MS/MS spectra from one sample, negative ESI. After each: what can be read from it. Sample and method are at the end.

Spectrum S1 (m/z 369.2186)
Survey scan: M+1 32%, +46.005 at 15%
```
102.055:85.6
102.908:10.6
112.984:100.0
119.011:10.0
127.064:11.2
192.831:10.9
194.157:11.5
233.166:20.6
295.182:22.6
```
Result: Tentative composition C22H29N2O3-. This scan alone may not settle the call. It comes off at 93 s. Collision energy 21.5.

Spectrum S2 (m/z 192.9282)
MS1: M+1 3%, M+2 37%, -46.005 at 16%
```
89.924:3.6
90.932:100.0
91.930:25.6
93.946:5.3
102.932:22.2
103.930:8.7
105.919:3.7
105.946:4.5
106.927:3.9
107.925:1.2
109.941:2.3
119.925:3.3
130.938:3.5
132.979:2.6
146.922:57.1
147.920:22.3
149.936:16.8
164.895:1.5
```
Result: Reads as inorganic or metal-containing ion. It comes off at 96 s. Collision energy 21.5.

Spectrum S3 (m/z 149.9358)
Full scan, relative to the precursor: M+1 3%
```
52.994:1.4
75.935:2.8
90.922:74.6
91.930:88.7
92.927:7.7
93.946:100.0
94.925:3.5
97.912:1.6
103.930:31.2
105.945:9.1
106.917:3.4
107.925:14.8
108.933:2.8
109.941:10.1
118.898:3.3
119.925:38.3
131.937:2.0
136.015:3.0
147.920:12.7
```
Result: Reads as inorganic or metal-containing ion. It comes off at 96 s. Collision energy 21.5.

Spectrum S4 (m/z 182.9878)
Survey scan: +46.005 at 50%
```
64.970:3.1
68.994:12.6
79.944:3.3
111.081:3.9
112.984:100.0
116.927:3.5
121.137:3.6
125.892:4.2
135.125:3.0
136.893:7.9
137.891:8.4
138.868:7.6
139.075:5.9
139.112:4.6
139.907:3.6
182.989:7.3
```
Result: Reads as inorganic or metal-containing ion. It comes off at 97 s. Collision energy 21.5.

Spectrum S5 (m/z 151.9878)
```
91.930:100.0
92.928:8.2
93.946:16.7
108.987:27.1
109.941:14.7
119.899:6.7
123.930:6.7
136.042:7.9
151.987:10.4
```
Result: Reads as inorganic or metal-containing ion. It comes off at 99 s. Collision energy 21.5.

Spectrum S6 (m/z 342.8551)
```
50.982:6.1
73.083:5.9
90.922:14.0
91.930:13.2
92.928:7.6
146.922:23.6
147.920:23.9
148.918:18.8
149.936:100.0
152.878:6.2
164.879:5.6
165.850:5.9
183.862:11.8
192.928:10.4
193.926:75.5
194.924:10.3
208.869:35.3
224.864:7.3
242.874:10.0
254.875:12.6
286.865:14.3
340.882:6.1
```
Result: Reads as inorganic or metal-containing ion. It comes off at 95 s. Collision energy 21.5.

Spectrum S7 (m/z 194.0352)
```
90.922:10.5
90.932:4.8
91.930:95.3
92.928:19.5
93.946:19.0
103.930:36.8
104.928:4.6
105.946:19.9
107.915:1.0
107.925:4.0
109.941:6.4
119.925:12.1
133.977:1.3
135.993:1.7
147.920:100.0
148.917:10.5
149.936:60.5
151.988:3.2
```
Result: Reads as inorganic or metal-containing ion. The spectrum may be mixed. It comes off at 97 s. Collision energy 21.5.

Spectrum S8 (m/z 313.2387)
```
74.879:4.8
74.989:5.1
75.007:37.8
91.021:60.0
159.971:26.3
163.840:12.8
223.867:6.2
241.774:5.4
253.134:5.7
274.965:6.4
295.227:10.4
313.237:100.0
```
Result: Tentative composition C18H33O4-. The spectrum may be mixed. It comes off at 97 s. Collision energy 21.5.

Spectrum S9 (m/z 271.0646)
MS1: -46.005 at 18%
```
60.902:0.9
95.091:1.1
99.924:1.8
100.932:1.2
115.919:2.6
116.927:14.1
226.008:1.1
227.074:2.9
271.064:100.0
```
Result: Reads as inorganic or metal-containing ion. It comes off at 100 s. Collision energy 21.5.

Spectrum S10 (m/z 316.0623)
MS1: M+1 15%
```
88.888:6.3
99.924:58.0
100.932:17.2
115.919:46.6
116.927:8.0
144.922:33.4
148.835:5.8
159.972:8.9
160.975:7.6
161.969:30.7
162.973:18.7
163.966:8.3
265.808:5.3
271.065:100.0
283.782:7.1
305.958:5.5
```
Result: Reads as inorganic or metal-containing ion. It comes off at 100 s. Collision energy 21.5.

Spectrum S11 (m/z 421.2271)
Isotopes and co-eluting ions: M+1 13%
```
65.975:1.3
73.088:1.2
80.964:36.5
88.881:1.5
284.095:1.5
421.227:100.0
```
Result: Tentative composition C20H37O7S-. It comes off at 94 s. Collision energy 21.5.

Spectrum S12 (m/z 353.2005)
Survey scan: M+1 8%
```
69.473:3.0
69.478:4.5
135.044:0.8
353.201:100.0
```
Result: Tentative composition C16H33O6S-. This ion alone may not settle the call. It comes off at 93 s. Collision energy 21.5.

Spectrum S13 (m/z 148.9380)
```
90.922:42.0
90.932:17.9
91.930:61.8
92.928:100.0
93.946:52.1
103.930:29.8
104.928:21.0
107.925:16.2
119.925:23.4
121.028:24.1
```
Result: Reads as inorganic or metal-containing ion. The spectrum may be mixed. It comes off at 100 s. Collision energy 21.5.

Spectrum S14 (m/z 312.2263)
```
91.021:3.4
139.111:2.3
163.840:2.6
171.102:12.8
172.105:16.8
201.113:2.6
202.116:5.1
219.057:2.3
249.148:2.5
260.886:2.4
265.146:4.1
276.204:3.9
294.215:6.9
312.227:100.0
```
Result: Mass differences fit H2O to 294.215. The ion is C18H31O4-. The selected precursor is its M+1 isotope peak. The spectrum may be mixed. It comes off at 94 s. Collision energy 21.5.

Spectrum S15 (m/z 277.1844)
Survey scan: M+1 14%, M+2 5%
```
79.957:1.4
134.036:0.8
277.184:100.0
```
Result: Tentative composition C14H29O3S-. This scan alone may not settle the call. It comes off at 94 s. Collision energy 21.5.
Candidates for C14H30O3S [M-H]-, with the chance of each: 0.16 tetradecane-1-sulfonic acid, CCCCCCCCCCCCCCS(=O)(=O)O | 0.84 something else

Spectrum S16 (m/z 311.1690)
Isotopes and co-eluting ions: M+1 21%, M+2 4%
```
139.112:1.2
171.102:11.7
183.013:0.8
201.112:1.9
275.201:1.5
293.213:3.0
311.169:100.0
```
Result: Tentative composition C17H27O3S-. This scan alone may not settle the call. It comes off at 98 s. Collision energy 21.5.

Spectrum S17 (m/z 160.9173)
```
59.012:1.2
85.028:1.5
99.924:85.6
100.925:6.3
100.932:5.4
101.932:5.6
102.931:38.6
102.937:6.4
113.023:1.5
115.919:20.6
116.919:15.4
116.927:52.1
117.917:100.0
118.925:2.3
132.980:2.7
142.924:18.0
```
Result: Reads as inorganic or metal-containing ion. The spectrum may be mixed. It comes off at 100 s. Collision energy 21.5.

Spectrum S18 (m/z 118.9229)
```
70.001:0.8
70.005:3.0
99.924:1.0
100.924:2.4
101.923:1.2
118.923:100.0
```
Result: Reads as inorganic or metal-containing ion. It comes off at 98 s. Collision energy 21.5.

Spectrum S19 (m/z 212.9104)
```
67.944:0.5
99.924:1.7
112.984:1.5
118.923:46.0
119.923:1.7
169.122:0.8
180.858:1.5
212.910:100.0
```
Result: Reads as inorganic or metal-containing ion. It comes off at 99 s. Collision energy 21.5.

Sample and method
Organism: Solanum lycopersicum
Instrument: Thermo Q Exactive Plus Orbitrap
Preparation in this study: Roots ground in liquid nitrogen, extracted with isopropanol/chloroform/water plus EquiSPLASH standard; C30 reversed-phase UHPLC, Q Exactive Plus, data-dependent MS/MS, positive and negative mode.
Method: C30 reversed phase, negative mode
Material: roots
Treatment: control (no waterlogging)
Strain: Moneymaker
Extract: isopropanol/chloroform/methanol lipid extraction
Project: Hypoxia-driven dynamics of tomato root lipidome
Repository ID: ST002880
